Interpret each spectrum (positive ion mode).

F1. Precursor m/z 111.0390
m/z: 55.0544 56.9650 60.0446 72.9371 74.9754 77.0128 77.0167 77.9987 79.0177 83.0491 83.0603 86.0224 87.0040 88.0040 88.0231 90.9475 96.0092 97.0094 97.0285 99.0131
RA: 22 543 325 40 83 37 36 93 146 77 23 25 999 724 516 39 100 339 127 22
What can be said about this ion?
Small ions: 60.0446 C2H6NO+. No formula scored well. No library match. tR 826 s.

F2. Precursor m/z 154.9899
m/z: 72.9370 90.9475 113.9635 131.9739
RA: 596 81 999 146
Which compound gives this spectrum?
Reads as inorganic or metal-containing ion. tR 803 s.

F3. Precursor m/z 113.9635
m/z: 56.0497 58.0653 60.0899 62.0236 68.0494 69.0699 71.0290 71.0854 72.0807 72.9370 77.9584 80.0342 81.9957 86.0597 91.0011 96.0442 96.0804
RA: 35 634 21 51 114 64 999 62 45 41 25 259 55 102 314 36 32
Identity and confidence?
No formula scored well. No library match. tR 822 s.

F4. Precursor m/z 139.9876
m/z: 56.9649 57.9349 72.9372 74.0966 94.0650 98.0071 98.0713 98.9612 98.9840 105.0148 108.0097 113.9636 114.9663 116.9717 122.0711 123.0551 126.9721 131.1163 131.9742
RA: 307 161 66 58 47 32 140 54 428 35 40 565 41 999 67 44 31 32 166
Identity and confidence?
Reads as inorganic or metal-containing ion. tR 798 s.

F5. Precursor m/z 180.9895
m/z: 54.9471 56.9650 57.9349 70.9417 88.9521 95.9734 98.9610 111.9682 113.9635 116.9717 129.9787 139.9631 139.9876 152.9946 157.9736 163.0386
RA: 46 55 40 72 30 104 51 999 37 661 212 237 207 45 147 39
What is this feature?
Reads as inorganic or metal-containing ion. tR 797 s.

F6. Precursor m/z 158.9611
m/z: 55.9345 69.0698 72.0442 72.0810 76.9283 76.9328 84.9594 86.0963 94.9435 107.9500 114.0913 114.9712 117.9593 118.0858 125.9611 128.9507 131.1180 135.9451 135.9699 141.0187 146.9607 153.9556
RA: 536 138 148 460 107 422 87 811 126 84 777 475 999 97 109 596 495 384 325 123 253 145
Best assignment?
Reads as inorganic or metal-containing ion. tR 807 s.

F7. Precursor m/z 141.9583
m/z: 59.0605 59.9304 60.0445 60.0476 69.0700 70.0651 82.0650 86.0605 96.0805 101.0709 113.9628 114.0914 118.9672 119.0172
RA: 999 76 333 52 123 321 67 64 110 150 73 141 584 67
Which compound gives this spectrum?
No formula scored well. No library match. tR 804 s.

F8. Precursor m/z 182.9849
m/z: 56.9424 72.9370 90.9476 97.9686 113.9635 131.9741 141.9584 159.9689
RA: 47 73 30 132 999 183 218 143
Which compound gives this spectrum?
Reads as inorganic or metal-containing ion. tR 812 s.

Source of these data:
Organism: Nicotiana benthamiana
Instrument: Q Exactive
Sample metadata: genotype: transient expression of PmSPS1, KOMT1 and CYP719A26
Title: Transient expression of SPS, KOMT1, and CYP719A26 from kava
Tags: PmCYP719A26, kava
MassIVE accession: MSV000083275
